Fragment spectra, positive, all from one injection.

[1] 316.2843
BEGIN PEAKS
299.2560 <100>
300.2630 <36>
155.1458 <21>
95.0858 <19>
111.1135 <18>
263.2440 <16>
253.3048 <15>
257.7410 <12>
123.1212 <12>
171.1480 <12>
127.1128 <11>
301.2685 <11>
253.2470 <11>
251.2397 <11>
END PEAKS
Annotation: Best ion formula, uncertain: C18H38NO3+. Observed at 6.9 min.
Ranked candidates for C18H34O3 [M+NH4]+: FA 18:1+1O, CCCCCCCCC1OC1CCCCCCCC(=O)O (0.32) | 12-Oxooctadecanoic acid, CCCCCCC(=O)CCCCCCCCCCC(=O)O (0.09) | 10-Oxooctadecanoic acid, CCCCCCCCC(=O)CCCCCCCCC(=O)O (0.09) | 4-Oxooctadecanoic acid, CCCCCCCCCCCCCCC(=O)CCC(=O)O (0.07) | 9-Oxooctadecanoic acid, CCCCCCCCCC(=O)CCCCCCCC(=O)O (0.04) | none of these (0.39)
Peak formulas, by exact mass: 95.0858 C7H11+ | 127.1128 C8H15O+ | 299.2560 C18H35O3+ (NH3 lost)

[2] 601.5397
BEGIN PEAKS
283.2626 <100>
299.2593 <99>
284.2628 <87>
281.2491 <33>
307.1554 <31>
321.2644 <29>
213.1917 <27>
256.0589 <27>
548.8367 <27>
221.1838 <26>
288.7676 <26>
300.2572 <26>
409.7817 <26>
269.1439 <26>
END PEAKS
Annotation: Best ion formula, uncertain: C36H73O6+. Much of the strong signal is not assigned to this ion. Observed at 6.8 min.

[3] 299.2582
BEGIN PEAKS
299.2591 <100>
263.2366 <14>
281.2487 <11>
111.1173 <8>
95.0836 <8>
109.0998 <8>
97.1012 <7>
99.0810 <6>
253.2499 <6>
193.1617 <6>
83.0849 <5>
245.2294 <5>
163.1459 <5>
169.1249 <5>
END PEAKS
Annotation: The ion is C18H35O3+. Observed at 6.8 min.

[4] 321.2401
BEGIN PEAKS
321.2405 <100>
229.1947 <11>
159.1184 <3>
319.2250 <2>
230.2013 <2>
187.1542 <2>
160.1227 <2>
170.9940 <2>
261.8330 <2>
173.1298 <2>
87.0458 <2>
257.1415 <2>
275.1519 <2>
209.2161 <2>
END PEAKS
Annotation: The ion is C18H34NaO3+. This ion alone may not settle the call. Observed at 6.8 min.

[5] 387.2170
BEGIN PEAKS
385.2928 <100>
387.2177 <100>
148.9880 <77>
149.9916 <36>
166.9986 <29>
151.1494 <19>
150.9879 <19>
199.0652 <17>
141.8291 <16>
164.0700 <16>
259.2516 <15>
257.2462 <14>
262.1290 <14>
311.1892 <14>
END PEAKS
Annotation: Small ions: 151.1494 C11H19+. No formula scored well. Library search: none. Observed at 6.9 min.

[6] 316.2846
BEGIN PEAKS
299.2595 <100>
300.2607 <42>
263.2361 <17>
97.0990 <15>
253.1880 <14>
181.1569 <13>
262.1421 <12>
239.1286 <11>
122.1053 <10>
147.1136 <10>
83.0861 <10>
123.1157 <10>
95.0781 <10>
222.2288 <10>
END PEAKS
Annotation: Likely formula C18H34O3 ([M+NH4]+, ion C18H38NO3+). Much of the strong signal is not assigned to this ion. Observed at 6.9 min.

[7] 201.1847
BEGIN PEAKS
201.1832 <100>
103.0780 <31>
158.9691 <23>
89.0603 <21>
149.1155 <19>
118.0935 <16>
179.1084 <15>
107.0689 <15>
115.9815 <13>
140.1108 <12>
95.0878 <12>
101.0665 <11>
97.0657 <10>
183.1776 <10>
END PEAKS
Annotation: Best ion formula, uncertain: C12H25O2+. Observed at 6.8 min.

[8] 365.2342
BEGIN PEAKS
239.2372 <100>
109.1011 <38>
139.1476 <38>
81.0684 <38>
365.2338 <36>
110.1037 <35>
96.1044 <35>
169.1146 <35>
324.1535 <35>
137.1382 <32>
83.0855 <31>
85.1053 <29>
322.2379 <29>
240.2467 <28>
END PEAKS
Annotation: Small ions: 139.1476 C10H19+, 109.1011 C8H13+, 83.0855 C6H11+. Ranked ion formulas (unconfirmed): C21H33O5+ (44% of fragment height). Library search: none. Observed at 7.0 min.

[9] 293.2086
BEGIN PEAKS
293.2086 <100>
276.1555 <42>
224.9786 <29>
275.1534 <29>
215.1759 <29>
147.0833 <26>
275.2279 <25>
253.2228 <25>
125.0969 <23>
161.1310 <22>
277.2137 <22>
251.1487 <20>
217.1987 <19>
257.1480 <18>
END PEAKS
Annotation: The ion is C16H30NaO3+. This ion alone may not settle the call. Much of the strong signal is not assigned to this ion. Observed at 6.7 min.

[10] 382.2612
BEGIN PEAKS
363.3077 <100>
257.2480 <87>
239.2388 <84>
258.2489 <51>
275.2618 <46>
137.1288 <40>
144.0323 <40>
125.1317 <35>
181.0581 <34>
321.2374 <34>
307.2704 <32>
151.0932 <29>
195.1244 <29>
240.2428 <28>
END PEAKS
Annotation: Small ions: 125.1317 C9H17+. No formula scored well. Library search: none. Observed at 6.9 min.

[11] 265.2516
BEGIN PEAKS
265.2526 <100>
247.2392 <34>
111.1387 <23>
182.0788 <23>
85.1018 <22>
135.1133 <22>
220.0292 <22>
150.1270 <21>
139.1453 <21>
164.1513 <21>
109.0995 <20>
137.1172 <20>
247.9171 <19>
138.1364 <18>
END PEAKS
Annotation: Best ion formula, uncertain: C18H33O+. Much of the strong signal is not assigned to this ion. Observed at 6.8 min.

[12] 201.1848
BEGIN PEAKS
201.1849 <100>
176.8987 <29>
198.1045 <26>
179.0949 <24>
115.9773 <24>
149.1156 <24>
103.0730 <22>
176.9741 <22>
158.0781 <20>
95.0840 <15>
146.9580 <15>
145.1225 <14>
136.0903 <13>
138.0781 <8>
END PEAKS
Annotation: The ion is C12H25O2+. A better scan would help confirm this. Much of the strong signal is not assigned to this ion. Observed at 7.0 min.

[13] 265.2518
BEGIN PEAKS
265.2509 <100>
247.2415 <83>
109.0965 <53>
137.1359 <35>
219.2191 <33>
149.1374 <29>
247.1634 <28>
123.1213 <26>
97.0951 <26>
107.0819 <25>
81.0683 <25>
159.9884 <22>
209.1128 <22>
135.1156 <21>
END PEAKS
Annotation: Best ion formula, uncertain: C18H33O+. Much of the strong signal is not assigned to this ion. Observed at 6.7 min.

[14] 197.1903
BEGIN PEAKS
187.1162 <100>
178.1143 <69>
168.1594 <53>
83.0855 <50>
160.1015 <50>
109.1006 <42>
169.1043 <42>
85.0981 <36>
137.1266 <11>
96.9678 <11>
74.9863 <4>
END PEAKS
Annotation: The ion is C13H25O+. A better scan would help confirm this. Much of the strong signal is not assigned to this ion. Observed at 6.9 min.

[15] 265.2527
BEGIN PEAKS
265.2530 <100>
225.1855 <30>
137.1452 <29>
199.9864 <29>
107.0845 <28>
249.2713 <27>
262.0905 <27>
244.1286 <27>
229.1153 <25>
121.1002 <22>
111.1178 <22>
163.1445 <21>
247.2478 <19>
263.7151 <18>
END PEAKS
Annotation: The ion is C18H33O+. A better scan would help confirm this. Much of the strong signal is not assigned to this ion. Observed at 6.8 min.

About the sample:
Study organism: Homo sapiens
Mass spectrometer: maXis
Run details: material: personal beauty product; method: UPLC-Q-TOF maXis positive mode
Title: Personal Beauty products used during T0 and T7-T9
